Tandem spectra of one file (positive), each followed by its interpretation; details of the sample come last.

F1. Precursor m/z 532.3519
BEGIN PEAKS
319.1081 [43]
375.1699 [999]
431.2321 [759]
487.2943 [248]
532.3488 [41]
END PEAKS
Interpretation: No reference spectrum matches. Ranked ion formulas (unconfirmed): C31H51NO4P+ (score 0.26, explains 100%). Losses from the precursor: C2H7N to 487.2943. RT 816 s.

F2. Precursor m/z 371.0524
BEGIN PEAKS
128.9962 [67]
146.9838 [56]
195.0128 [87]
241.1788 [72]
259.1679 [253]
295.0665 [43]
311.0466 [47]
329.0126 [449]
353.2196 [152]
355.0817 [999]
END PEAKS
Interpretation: Likely metal adduct ion. A better scan would help confirm this. Estimated probability 0.73. RT 878 s.

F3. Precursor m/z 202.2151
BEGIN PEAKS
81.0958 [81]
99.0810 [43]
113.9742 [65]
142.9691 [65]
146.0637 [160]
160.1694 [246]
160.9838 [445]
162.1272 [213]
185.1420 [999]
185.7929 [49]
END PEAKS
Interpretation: Tentative composition C12H28NO+. Much of the strong signal is not assigned to this ion. RT 854 s.

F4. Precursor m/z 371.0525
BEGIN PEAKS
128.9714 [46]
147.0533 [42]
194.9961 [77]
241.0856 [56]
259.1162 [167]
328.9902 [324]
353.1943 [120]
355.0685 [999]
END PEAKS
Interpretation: Likely metal adduct ion. A better scan would help confirm this. Estimated probability 0.72. RT 810 s.

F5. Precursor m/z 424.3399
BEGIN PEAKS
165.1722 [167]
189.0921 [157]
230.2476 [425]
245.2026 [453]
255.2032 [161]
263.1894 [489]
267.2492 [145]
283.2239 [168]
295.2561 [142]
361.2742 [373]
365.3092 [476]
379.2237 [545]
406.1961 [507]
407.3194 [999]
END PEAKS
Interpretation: Tentative composition C25H46NO4+. RT 838 s.

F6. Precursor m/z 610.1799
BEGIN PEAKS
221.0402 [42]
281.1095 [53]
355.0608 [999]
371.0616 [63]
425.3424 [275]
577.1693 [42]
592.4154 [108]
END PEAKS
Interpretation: Likely siloxane background ion. A better scan would help confirm this. Estimated probability 0.93. RT 847 s.

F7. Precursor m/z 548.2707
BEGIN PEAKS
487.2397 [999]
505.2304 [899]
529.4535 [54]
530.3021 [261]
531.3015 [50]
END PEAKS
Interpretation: The ion is C27H44NNaO7P+. A better scan would help confirm this. Much of the strong signal is not assigned to this ion. RT 790 s.

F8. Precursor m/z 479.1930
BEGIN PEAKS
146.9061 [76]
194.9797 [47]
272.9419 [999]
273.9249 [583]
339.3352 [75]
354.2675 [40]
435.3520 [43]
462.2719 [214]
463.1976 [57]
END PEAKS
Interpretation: Tentative composition C21H37O8P2+. A better scan would help confirm this. Much of the strong signal is not assigned to this ion. RT 819 s.

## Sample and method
Species: Mus musculus
MS platform: LTQ Orbitrap Velos Pro
This injection: time: 1 days; method: lipidomics LC-MS/MS positive mode, LTQ Orbitrap Velos Pro; material: lung
Data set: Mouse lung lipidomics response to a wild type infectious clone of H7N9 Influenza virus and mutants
